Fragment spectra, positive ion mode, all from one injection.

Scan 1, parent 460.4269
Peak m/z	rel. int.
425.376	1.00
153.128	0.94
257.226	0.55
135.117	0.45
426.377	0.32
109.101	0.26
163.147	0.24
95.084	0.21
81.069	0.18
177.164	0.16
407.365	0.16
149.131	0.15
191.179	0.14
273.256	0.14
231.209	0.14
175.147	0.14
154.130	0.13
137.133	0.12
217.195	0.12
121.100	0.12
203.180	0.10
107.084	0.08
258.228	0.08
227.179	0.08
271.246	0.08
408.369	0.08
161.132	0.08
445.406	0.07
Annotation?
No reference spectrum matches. Candidate ion formulas, none certain: C29H54N3O+ (score 0.22, explains 87%). RT 792 s.

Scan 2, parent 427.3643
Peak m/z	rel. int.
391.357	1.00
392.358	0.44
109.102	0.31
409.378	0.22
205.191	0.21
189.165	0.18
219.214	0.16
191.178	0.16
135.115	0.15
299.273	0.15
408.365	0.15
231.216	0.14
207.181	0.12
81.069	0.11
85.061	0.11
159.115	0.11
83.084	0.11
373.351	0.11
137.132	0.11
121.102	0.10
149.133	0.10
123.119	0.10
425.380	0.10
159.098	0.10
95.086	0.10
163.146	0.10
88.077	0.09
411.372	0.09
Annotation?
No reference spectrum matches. Formula: undetermined. Small ions: 109.102 C8H13+, 95.086 C7H11+, 88.077 C4H10NO+, 83.084 C6H11+. RT 808 s.

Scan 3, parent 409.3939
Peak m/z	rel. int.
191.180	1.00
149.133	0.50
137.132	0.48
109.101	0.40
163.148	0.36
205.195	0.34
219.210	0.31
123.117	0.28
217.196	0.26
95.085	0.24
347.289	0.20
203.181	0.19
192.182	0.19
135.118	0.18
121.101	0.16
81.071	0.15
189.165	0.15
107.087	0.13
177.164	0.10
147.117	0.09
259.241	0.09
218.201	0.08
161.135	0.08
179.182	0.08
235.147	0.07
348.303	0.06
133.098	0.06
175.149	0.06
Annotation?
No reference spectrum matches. Formula: undetermined. Small ions: 107.087 C8H11+, 81.071 C6H9+. RT 788 s.

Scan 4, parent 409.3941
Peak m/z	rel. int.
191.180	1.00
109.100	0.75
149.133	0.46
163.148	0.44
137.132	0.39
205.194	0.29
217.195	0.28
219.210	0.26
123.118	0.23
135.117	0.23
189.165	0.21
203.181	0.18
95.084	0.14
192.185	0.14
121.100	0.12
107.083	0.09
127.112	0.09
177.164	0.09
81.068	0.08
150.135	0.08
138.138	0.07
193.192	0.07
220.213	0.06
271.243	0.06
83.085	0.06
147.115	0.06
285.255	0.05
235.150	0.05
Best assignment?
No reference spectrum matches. Formula: undetermined. Small ions: 83.085 C6H11+. RT 793 s.

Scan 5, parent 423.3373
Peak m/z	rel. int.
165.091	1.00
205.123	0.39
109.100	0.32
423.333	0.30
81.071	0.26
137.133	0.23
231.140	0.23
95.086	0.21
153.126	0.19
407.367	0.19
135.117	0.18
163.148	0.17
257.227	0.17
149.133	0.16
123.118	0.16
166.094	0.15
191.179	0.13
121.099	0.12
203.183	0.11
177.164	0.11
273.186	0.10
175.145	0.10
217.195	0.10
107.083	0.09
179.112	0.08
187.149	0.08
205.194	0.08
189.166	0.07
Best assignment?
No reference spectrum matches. Formula: undetermined. Small ions: 81.071 C6H9+. RT 790 s.

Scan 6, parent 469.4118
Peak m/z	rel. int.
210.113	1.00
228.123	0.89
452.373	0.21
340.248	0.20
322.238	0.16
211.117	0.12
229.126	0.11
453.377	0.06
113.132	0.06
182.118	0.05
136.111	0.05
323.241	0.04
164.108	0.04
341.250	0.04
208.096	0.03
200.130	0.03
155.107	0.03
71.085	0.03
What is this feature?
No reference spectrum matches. Candidate ion formulas, none certain: C26H53N4O3+ (score 0.12, explains 90%). Small ions: 113.132 C8H17+. RT 811 s.

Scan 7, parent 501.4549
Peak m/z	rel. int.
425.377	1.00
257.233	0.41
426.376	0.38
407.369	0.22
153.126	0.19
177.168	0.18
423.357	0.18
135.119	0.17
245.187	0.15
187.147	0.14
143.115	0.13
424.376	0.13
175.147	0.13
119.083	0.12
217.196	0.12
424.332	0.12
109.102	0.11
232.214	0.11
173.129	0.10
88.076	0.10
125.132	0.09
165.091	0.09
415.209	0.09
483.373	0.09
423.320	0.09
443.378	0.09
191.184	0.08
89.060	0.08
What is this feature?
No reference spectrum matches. Formula: undetermined. Small ions: 125.132 C9H17+, 109.102 C8H13+, 89.060 C4H9O2+, 88.076 C4H10NO+. RT 792 s.

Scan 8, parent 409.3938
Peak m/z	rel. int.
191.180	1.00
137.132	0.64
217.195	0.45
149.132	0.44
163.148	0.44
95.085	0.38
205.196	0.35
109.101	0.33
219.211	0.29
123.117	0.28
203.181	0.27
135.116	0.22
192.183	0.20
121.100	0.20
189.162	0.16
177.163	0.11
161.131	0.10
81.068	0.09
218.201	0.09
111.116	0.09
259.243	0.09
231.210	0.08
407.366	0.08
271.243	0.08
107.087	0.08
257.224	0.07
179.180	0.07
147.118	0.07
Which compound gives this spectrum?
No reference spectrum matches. Formula: undetermined. Small ions: 111.116 C8H15+, 107.087 C8H11+. RT 789 s.

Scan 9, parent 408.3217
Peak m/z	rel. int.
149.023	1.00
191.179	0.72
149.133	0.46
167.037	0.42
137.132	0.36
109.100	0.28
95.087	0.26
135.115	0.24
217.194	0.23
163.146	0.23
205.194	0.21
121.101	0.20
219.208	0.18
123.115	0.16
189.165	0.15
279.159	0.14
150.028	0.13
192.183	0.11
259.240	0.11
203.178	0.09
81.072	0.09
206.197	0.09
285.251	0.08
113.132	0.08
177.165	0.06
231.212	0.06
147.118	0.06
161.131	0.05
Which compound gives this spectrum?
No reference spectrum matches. Formula: undetermined. Small ions: 113.132 C8H17+, 95.087 C7H11+, 81.072 C6H9+. RT 803 s.

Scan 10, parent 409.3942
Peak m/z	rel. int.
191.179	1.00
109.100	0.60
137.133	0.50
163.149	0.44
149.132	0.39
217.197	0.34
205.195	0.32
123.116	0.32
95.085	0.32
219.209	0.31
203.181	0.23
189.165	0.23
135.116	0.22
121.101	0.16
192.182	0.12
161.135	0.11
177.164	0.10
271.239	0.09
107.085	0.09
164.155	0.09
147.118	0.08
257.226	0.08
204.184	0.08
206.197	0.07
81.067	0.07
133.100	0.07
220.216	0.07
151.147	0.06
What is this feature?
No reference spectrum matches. Formula: undetermined. RT 795 s.

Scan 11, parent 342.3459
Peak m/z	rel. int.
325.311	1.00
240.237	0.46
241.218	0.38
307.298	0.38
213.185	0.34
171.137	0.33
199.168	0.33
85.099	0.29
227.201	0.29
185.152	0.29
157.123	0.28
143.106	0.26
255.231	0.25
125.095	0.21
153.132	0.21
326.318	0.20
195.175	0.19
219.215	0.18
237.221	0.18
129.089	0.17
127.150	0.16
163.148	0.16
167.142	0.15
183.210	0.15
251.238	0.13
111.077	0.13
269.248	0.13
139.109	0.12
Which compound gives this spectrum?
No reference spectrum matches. Formula: undetermined. Small ions: 127.150 C9H19+, 85.099 C6H13+. RT 786 s.

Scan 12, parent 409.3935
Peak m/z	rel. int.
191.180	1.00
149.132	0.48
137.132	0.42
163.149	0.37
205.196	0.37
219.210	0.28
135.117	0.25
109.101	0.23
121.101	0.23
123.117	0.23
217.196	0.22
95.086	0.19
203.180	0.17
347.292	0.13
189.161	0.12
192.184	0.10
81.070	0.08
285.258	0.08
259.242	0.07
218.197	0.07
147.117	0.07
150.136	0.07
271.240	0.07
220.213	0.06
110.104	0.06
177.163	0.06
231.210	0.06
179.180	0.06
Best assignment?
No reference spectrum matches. Formula: undetermined. Small ions: 109.101 C8H13+, 95.086 C7H11+, 81.070 C6H9+. RT 789 s.

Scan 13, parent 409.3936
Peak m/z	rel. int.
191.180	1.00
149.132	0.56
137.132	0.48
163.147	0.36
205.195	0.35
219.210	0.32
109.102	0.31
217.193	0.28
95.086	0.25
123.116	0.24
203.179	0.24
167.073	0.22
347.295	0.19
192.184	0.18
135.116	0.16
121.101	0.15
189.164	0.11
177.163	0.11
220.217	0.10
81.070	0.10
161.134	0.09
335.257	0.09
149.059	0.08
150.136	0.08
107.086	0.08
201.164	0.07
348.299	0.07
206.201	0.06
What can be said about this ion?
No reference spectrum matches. Formula: undetermined. Small ions: 109.102 C8H13+. RT 786 s.

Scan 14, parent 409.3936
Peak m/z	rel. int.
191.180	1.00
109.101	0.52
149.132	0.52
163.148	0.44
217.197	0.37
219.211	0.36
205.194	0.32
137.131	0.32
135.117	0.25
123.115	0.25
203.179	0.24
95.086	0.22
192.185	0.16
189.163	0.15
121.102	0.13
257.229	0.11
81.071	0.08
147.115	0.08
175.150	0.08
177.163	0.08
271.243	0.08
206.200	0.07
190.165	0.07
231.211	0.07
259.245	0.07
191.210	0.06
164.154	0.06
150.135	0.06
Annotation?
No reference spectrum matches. Formula: undetermined. Small ions: 81.071 C6H9+. RT 796 s.

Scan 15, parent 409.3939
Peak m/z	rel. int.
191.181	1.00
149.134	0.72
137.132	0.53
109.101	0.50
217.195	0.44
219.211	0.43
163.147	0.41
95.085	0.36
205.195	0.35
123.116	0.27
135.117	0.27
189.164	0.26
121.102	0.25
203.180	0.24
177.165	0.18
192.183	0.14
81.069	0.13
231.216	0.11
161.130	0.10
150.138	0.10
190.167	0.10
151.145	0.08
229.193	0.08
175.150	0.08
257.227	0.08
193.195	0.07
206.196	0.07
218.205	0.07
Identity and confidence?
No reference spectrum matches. Formula: undetermined. RT 797 s.

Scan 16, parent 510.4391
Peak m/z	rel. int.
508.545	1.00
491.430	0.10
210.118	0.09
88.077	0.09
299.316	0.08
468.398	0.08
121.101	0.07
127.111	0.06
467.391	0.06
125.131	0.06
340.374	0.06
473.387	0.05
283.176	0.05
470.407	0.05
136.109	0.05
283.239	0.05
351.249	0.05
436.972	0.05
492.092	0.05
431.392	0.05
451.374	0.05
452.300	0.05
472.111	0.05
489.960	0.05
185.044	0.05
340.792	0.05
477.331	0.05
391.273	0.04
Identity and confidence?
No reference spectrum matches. Formula: undetermined. Small ions: 125.131 C9H17+, 88.077 C4H10NO+. RT 811 s.

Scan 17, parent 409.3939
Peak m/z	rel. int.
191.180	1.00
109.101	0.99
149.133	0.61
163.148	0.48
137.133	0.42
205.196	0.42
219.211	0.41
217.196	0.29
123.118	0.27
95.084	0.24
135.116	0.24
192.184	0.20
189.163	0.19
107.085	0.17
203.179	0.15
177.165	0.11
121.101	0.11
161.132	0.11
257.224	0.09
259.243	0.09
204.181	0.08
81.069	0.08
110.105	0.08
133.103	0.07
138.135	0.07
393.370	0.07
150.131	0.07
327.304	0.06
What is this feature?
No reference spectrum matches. Formula: undetermined. RT 794 s.

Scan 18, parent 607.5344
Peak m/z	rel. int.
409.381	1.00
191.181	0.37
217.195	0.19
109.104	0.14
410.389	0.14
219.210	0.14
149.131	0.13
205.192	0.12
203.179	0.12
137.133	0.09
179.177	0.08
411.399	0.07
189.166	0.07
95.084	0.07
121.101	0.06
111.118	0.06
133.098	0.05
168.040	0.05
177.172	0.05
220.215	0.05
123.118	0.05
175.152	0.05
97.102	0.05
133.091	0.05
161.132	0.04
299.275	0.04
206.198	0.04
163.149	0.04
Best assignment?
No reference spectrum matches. Formula: undetermined. Small ions: 111.118 C8H15+. RT 793 s.

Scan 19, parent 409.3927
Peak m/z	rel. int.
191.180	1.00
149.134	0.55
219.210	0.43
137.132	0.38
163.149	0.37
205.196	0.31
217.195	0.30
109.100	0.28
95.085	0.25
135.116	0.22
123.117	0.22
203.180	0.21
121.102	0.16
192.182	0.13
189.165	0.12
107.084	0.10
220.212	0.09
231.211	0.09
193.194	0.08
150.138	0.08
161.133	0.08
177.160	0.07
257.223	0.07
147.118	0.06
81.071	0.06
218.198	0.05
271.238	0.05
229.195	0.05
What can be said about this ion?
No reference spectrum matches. Formula: undetermined. Small ions: 81.071 C6H9+. RT 798 s.

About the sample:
Sample origin: Euphorbia globosa
Acquired on: Maxis II q-TOF
Preparation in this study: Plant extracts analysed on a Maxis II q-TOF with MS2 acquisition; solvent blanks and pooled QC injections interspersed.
Study: Various plant parts
